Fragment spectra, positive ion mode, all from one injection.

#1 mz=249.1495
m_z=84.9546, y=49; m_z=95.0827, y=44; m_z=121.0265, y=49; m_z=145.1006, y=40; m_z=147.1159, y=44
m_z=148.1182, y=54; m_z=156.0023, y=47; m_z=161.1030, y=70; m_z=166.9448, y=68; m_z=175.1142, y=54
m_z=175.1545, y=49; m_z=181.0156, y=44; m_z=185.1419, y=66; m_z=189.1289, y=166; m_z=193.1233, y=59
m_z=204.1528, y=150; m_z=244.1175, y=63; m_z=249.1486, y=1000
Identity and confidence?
The ion is C15H21O3+. RT = 238 s

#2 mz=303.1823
m_z=97.0642, y=50, id=C6H9O+; m_z=115.0745, y=296, id=C6H11O2+; m_z=119.0862, y=222, id=C9H11+; m_z=148.0788, y=34; m_z=159.1174, y=422, id=C12H15+
m_z=160.1257, y=36; m_z=163.1101, y=90; m_z=175.1507, y=47; m_z=185.1311, y=63; m_z=193.1622, y=33
m_z=203.1448, y=1000, id=C14H19O+; m_z=204.1463, y=80; m_z=221.1558, y=468; m_z=222.1618, y=85; m_z=231.1400, y=59
m_z=249.1515, y=87; m_z=267.1570, y=98; m_z=268.1559, y=37
Annotation?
Ion C15H27O6+, likely [M+H]+ of C15H26O6; structure open. RT = 162 s

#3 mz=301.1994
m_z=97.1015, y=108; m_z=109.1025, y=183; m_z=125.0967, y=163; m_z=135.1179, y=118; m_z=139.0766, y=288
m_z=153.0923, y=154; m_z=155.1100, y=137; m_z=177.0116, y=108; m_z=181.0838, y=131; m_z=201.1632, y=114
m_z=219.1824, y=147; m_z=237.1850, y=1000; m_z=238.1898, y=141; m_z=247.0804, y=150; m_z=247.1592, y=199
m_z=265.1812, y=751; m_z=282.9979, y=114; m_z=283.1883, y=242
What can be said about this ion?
Precursor loses H2O to 283.1883. Candidate ion formulas, none certain: C16H29O5+, score 0.79. If right, neutral C16H28O5, [M+H]+. Assuming C16H29O5+: fragments: 283.1883 C16H27O4+, 265.1812 C16H25O3+, 237.1850 C15H25O2+, 201.1632 C15H21+, 153.0923 C9H13O2+, 139.0766 C8H11O2+, 135.1179 C10H15+, 125.0967 C8H13O+, 109.1025 C8H13+, 97.1015 C7H13+. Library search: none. RT = 251 s

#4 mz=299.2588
m_z=85.0265, y=84; m_z=99.0821, y=314; m_z=110.1028, y=88; m_z=112.1197, y=88; m_z=123.1219, y=105
m_z=139.1094, y=108; m_z=148.1242, y=95; m_z=155.1073, y=159, id=C9H15O2+; m_z=166.1332, y=108; m_z=199.0856, y=84
m_z=231.1429, y=84; m_z=235.2102, y=220; m_z=243.2984, y=162; m_z=244.9692, y=115; m_z=256.2400, y=135
m_z=271.2286, y=1000, id=C16H31O3+; m_z=273.2277, y=88; m_z=299.2575, y=169, id=precursor
Identity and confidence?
Ion C18H35O3+, likely [M+H]+ of C18H34O3; structure open. RT = 420 s

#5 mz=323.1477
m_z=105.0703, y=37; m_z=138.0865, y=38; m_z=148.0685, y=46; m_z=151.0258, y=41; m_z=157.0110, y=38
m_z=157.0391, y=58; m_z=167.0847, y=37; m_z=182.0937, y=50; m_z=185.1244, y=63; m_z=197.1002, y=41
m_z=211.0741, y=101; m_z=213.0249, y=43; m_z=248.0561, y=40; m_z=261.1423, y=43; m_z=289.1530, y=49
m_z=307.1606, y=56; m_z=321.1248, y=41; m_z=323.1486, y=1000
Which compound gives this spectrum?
Best ion formula, uncertain: C15H24NaO6+. This ion alone may not settle the call. RT = 152 s

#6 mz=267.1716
m_z=82.0665, y=93; m_z=83.0463, y=37; m_z=91.0557, y=30; m_z=99.0901, y=47; m_z=100.0752, y=95, id=C5H10NO+
m_z=105.0719, y=93; m_z=117.1026, y=47, id=C5H13N2O+; m_z=118.0854, y=282, id=C5H12NO2+; m_z=133.0664, y=57; m_z=135.1185, y=30
m_z=202.1241, y=41, id=C13H16NO+; m_z=219.0156, y=32; m_z=231.1465, y=42; m_z=232.1320, y=341, id=C14H18NO2+; m_z=233.1384, y=77
m_z=249.1603, y=685, id=C14H21N2O2+; m_z=250.1595, y=170; m_z=267.1709, y=1000, id=precursor
Identity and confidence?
Best ion formula, uncertain: C14H23N2O3+. A better scan would help confirm this. RT = 100 s

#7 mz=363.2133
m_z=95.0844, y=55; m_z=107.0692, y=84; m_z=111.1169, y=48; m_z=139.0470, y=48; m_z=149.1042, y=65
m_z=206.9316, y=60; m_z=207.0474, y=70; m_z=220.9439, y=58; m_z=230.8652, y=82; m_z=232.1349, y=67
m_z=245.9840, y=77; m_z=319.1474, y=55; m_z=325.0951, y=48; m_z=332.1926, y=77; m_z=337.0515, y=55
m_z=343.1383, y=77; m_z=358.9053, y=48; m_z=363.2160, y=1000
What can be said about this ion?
Best ion formula, uncertain: C19H32NaO5+. This ion alone may not settle the call. RT = 334 s

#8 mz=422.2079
m_z=99.0814, y=114, id=C6H11O+; m_z=177.0567, y=180; m_z=180.9764, y=111; m_z=226.1345, y=134, id=C14H16N3+; m_z=261.1039, y=190, id=C17H13N2O+
m_z=291.1783, y=127; m_z=297.1230, y=248, id=C17H17N2O3+; m_z=313.2101, y=235; m_z=320.1149, y=114; m_z=350.1656, y=190, id=C24H20N3+
m_z=351.1793, y=121; m_z=375.1540, y=147; m_z=377.1819, y=484; m_z=378.1913, y=127; m_z=404.1992, y=618, id=C24H26N3O3+
m_z=405.1792, y=454, id=C24H25N2O4+; m_z=406.2095, y=167; m_z=422.2081, y=1000, id=precursor
Best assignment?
Best ion formula, uncertain: C24H28N3O4+. RT = 245 s

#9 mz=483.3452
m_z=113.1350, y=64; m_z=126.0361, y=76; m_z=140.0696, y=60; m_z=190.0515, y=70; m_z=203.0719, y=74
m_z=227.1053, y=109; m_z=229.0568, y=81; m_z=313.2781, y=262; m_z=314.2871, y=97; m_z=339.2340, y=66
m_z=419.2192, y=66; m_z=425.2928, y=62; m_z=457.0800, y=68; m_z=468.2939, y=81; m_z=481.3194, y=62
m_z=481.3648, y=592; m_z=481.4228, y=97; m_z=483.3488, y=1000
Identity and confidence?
No formula scored well. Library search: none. RT = 459 s

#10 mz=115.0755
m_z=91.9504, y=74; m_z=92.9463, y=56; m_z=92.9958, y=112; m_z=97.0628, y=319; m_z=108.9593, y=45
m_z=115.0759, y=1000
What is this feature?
Ion C6H11O2+, likely [M+H]+ of C6H10O2; structure open. RT = 45 s

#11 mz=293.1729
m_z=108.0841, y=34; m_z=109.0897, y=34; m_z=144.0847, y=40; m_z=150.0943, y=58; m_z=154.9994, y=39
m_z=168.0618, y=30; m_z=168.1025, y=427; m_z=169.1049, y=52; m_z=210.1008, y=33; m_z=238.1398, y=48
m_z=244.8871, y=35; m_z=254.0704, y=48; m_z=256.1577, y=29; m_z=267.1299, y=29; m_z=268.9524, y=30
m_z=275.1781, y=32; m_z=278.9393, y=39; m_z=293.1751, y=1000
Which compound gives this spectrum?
Best ion formula, uncertain: C15H26NaO4+. This ion alone may not settle the call. RT = 216 s

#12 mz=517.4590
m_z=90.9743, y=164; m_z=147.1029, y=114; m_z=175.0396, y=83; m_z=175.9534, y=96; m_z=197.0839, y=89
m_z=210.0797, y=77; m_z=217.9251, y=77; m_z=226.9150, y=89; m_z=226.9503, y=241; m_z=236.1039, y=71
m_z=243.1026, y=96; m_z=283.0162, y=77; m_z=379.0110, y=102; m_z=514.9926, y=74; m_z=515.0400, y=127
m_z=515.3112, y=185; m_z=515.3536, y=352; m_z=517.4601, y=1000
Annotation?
Best ion formula, uncertain: C32H62NaO3+. This ion alone may not settle the call. RT = 626 s

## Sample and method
Organism: Homo sapiens
Instrument: impact
Method: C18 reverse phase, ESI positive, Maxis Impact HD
Extract: ethanol-water (9:1)
Clinical group: healthy
Time: day 12
Material: feces
Title: Malawi Legume Study
Keywords: Stool, metabolomics
